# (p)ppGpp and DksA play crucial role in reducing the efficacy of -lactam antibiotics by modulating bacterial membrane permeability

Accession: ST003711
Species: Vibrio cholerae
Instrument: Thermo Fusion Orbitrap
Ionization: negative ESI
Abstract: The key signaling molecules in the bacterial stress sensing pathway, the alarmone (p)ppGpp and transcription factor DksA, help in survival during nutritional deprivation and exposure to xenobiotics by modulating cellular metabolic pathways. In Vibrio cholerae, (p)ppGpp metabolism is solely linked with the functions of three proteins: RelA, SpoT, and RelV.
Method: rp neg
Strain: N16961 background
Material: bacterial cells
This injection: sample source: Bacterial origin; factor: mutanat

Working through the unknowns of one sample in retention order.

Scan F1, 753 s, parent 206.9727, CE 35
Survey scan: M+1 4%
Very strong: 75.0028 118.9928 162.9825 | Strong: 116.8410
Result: Likely inorganic or metal-containing ion. A better scan would help confirm this.

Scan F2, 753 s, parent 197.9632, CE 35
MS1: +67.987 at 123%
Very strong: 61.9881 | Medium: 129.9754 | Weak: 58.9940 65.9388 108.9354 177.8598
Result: Likely salt cluster ion: C2NO5F3Na-.

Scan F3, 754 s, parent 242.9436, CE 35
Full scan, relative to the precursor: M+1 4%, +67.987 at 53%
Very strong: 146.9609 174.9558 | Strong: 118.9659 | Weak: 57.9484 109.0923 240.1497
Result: Likely inorganic or metal-containing ion. A better scan would help confirm this.
